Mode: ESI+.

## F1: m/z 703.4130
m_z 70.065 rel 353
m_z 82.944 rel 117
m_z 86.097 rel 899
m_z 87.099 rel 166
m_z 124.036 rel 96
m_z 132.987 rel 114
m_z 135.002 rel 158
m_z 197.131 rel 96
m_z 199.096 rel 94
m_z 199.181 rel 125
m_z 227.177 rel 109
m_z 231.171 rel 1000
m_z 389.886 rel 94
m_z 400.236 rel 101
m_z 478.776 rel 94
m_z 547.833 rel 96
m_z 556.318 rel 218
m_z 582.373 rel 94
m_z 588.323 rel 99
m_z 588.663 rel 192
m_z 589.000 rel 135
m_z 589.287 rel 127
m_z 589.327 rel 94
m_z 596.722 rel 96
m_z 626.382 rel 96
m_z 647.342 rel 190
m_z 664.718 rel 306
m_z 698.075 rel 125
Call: No confident formula. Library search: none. Observed at 324 s.

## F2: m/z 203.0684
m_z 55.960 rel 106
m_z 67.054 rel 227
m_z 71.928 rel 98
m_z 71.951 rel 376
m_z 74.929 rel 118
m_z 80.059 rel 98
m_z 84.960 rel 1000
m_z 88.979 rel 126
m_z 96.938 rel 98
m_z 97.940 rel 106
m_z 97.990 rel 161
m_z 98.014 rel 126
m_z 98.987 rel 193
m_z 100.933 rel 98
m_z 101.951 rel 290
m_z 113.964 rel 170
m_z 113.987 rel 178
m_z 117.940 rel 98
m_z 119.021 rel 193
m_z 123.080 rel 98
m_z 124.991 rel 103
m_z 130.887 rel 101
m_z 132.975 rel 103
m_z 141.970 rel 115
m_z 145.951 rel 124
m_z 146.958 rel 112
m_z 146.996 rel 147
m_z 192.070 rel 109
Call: No confident formula. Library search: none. Observed at 331 s.

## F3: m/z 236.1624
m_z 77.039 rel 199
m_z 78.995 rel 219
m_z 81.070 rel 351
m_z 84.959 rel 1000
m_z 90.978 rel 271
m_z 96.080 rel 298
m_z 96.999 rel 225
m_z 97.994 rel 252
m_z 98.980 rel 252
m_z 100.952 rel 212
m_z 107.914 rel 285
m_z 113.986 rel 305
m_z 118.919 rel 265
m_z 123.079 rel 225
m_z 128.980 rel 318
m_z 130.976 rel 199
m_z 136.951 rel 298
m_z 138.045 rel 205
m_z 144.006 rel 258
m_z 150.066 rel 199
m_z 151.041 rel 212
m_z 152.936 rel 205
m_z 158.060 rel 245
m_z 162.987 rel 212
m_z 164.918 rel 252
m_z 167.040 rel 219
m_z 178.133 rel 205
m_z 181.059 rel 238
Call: No confident formula. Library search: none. Observed at 342 s.

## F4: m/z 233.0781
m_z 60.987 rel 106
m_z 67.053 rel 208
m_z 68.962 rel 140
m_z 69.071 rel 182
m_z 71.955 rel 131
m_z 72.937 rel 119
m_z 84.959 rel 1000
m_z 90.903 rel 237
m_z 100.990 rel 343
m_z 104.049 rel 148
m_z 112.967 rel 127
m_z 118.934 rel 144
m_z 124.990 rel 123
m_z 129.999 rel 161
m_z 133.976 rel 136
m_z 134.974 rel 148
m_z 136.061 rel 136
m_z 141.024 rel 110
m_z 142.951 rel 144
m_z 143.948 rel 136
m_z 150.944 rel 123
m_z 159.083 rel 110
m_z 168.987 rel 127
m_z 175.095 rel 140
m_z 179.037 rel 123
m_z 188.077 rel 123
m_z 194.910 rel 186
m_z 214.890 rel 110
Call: Best ion formula, uncertain: C11H14NaO4+. The call may need more than this one scan. Much of the strong signal is not assigned to this ion. Observed at 310 s.

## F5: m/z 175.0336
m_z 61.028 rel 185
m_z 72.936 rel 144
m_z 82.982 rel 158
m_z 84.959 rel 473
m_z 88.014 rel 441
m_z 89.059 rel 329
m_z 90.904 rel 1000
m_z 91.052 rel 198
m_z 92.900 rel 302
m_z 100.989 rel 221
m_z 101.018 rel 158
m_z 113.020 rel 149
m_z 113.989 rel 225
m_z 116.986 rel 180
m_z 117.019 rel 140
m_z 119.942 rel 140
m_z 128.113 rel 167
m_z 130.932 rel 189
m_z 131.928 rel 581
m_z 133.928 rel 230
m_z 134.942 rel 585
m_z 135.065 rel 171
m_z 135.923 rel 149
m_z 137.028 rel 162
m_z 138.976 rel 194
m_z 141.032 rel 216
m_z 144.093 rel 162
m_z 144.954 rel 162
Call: No confident formula. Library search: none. Observed at 292 s.

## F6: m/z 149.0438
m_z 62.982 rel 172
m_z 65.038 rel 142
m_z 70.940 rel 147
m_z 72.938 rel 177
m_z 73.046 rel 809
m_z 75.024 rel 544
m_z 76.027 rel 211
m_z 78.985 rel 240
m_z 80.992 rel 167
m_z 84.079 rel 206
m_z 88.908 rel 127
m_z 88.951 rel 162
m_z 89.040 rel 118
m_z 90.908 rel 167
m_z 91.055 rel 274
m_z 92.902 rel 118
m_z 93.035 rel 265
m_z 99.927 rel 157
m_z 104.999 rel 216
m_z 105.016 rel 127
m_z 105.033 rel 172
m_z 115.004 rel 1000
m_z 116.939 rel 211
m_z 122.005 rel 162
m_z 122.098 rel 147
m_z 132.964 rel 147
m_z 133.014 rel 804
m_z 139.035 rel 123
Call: The ion at 75.024 would be the monomer if this is a proton-bound dimer. No confident formula. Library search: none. Observed at 288 s.

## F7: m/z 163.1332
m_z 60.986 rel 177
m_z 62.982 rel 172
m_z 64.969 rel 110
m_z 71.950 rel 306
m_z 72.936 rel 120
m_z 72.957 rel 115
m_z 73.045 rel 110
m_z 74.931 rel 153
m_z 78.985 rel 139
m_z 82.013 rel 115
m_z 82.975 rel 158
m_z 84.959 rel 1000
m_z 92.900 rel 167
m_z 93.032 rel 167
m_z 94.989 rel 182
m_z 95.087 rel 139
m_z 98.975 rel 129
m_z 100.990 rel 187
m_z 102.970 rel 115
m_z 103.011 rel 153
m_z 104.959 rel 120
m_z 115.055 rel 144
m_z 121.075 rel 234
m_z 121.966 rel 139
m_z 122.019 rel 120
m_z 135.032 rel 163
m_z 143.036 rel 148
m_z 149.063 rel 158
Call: Best ion formula, uncertain: C8H19O3+. Much of the strong signal is not assigned to this ion. Observed at 283 s.

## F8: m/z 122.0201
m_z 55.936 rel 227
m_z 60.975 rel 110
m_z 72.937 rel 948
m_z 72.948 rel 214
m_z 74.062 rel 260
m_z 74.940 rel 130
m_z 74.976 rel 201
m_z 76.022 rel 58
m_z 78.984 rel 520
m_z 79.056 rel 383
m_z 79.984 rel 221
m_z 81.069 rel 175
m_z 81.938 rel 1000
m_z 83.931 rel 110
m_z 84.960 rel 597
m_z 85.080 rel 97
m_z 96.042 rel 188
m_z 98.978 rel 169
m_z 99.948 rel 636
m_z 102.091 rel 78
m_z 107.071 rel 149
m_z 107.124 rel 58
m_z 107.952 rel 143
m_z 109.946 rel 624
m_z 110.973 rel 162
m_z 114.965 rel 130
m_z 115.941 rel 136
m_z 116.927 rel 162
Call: No confident formula. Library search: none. Observed at 307 s.

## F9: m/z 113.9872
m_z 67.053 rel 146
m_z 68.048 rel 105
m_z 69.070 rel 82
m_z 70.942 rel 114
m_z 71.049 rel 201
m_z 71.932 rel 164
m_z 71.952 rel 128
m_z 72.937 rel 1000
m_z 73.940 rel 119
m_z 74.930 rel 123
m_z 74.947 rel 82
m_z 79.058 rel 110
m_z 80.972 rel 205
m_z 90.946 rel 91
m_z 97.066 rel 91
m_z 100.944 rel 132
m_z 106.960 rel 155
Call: No confident formula. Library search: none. Observed at 349 s.

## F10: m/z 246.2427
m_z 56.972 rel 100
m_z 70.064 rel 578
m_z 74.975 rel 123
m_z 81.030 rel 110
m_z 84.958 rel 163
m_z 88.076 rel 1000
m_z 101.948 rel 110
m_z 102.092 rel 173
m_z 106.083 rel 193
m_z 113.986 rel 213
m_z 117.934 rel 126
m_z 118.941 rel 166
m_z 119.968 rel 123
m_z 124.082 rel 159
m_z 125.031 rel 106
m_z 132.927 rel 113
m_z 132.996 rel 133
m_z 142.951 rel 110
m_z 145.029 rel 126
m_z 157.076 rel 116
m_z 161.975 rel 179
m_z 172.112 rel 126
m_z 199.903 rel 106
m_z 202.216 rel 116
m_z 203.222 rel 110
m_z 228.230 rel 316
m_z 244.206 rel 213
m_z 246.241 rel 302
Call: The ion is C14H32NO2+. Much of the strong signal is not assigned to this ion. Observed at 346 s.

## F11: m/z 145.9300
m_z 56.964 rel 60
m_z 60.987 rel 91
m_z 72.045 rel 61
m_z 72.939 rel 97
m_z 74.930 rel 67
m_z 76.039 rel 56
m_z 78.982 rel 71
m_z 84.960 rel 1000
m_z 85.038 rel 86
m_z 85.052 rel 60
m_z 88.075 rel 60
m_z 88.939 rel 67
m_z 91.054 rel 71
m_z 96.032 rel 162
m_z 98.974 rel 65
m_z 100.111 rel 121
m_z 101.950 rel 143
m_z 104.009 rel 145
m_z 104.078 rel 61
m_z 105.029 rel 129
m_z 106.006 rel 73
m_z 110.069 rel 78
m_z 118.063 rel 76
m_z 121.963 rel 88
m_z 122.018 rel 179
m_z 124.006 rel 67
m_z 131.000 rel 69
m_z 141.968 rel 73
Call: No confident formula. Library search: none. Observed at 282 s.

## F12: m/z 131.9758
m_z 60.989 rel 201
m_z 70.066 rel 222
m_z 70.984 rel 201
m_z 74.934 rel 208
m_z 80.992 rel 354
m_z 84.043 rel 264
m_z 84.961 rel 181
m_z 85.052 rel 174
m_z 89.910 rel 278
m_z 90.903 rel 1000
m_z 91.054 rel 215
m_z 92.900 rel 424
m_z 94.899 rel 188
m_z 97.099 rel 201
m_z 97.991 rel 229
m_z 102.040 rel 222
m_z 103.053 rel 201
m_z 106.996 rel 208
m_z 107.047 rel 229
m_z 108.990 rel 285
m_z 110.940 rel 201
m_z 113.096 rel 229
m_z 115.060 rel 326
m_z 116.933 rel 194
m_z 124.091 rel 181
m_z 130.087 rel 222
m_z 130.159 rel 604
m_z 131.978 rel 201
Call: No confident formula. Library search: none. Observed at 318 s.

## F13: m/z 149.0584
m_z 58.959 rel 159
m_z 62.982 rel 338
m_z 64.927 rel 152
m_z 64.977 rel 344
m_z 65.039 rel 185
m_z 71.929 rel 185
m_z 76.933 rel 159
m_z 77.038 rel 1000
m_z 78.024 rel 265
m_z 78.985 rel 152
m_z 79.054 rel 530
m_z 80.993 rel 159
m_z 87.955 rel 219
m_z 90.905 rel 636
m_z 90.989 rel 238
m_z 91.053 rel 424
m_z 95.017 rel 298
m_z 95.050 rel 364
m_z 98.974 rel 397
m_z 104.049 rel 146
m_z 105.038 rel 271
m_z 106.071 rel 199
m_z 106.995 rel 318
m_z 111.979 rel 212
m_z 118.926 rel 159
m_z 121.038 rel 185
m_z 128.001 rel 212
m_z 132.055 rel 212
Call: No confident formula. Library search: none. Observed at 310 s.

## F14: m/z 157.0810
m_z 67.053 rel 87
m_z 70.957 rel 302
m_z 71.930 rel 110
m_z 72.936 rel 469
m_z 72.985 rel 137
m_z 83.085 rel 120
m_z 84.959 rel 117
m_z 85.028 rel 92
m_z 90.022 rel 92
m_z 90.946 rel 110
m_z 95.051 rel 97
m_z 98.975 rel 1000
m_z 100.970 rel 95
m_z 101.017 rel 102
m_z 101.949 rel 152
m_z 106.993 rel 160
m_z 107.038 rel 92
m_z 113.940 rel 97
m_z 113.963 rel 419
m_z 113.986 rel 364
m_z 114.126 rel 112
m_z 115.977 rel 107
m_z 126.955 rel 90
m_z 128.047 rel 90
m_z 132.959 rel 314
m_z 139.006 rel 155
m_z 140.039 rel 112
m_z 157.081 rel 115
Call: No confident formula. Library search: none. Observed at 352 s.

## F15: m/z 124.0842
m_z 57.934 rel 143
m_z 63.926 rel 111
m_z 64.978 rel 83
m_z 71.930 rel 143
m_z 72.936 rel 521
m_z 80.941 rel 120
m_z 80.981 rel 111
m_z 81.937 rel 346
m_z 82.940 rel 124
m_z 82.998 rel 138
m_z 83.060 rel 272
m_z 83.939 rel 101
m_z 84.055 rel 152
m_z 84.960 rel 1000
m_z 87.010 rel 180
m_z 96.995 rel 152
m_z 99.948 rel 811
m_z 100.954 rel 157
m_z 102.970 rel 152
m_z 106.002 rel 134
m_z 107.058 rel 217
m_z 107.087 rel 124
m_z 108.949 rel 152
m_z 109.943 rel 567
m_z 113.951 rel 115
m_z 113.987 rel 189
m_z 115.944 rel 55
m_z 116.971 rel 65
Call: Precursor loses NH3 to 107.058. No confident formula. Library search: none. Observed at 330 s.

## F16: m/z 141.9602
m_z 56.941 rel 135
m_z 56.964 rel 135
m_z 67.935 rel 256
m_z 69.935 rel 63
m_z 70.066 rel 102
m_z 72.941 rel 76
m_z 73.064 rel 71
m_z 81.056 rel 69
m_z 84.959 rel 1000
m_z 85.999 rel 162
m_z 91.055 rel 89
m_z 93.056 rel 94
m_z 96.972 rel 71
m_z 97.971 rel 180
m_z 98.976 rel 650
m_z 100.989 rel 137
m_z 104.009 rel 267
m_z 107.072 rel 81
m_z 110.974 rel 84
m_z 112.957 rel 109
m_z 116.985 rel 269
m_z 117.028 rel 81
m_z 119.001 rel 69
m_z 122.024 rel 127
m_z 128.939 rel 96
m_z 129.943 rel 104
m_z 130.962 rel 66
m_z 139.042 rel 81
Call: Precursor loses CO2 to 97.971. No confident formula. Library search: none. Observed at 298 s.

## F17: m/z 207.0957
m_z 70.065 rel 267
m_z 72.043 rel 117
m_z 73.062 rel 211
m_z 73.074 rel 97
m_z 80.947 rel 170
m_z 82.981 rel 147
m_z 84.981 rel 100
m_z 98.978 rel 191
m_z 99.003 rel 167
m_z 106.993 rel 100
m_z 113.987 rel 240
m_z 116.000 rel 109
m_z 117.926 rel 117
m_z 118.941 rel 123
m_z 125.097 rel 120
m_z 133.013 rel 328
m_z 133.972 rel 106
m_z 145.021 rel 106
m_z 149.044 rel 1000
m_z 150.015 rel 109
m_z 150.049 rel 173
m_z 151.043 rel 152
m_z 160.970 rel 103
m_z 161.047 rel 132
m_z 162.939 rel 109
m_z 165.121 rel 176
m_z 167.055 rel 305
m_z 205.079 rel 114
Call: No confident formula. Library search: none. Observed at 287 s.

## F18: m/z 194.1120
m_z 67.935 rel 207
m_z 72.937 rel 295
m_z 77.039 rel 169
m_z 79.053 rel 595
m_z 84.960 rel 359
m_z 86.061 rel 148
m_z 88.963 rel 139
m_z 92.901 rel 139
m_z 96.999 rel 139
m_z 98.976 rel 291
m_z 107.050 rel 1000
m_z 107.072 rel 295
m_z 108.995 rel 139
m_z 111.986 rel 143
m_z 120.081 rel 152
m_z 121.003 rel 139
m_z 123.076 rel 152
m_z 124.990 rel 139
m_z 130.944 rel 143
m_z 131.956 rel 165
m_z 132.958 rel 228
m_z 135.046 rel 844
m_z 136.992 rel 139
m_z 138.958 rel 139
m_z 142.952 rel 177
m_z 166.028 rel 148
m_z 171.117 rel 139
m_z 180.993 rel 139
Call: No confident formula. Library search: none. Observed at 333 s.

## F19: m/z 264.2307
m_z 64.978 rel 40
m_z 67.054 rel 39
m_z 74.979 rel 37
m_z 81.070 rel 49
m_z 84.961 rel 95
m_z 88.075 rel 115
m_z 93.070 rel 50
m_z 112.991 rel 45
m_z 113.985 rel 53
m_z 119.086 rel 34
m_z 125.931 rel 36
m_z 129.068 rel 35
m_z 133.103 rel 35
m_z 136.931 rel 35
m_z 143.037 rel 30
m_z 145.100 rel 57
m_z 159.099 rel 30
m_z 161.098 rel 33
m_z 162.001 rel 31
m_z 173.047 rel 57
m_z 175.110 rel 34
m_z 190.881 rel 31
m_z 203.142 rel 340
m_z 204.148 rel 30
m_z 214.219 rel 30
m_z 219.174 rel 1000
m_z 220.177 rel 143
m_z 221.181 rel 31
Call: Formula candidates: C17H30NO+, score 0.27. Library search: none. Observed at 351 s.

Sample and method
Run type: blank
Project: 20200311 Pseudomonas psychrophila sp JB418 MS2
MassIVE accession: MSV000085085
